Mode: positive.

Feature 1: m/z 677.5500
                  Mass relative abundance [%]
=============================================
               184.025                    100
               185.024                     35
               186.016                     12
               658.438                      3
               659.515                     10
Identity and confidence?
Likely inorganic or metal-containing ion. This scan alone may not settle the call. Estimated probability 0.77. Observed at 936 s.

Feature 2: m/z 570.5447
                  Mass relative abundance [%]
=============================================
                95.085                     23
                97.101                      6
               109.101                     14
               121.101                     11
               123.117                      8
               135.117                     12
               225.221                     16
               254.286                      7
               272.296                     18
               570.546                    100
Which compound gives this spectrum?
Small ions: 135.117 C10H15+, 123.117 C9H15+, 121.101 C9H13+, 109.101 C8H13+, 97.101 C7H13+, 95.085 C7H11+. Formula: undetermined. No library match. Observed at 940 s.

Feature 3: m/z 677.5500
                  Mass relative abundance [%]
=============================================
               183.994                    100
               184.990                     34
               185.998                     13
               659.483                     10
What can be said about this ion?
Likely inorganic or metal-containing ion. This scan alone may not settle the call. Estimated probability 0.76. Observed at 946 s.

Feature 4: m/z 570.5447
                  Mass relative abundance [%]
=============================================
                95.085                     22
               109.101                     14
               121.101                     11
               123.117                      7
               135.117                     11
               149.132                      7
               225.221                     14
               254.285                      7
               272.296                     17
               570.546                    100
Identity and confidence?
Small ions: 149.132 C11H17+, 135.117 C10H15+, 123.117 C9H15+, 121.101 C9H13+, 109.101 C8H13+, 95.085 C7H11+. Formula: undetermined. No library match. Observed at 949 s.

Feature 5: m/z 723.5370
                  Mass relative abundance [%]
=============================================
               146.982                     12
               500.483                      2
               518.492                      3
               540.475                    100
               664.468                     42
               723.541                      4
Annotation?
Tentatively the lipid SM 34:2;O2 (C39H77N2O6P, [M+Na]+). Estimated probability 0.55. Observed at 964 s.
Peak assignments: 146.982 C2H5NaO4P+; 664.468 C36H68NNaO6P+ loss of C3H9N; 723.541 C39H77N2NaO6P+ precursor

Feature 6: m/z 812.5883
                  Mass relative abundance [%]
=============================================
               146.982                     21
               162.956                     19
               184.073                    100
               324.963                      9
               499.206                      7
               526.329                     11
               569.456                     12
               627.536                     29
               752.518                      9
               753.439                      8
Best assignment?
Formula: undetermined. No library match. Observed at 974 s.

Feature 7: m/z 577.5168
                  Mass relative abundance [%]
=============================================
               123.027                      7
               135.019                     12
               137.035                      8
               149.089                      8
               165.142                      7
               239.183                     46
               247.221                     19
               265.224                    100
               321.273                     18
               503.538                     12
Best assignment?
Composition C37H69O4+; not identified further. This scan alone may not settle the call. Much of the strong signal is not assigned to this ion. Observed at 989 s.

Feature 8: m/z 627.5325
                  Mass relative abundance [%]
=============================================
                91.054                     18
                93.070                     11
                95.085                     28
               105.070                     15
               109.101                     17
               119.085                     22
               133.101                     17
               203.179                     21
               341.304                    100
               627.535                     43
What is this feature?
Tentative composition C41H71O4+. Observed at 996 s.
Peak assignments: 91.054 C7H7+; 93.070 C7H9+; 95.085 C7H11+; 105.070 C8H9+; 109.101 C8H13+; 119.085 C9H11+; 133.101 C10H13+; 203.179 C15H23+; 341.304 C21H41O3+; 627.535 C41H71O4+ precursor

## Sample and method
Species: Homo sapiens
Mass spectrometer: LTQ Velos ETD
Study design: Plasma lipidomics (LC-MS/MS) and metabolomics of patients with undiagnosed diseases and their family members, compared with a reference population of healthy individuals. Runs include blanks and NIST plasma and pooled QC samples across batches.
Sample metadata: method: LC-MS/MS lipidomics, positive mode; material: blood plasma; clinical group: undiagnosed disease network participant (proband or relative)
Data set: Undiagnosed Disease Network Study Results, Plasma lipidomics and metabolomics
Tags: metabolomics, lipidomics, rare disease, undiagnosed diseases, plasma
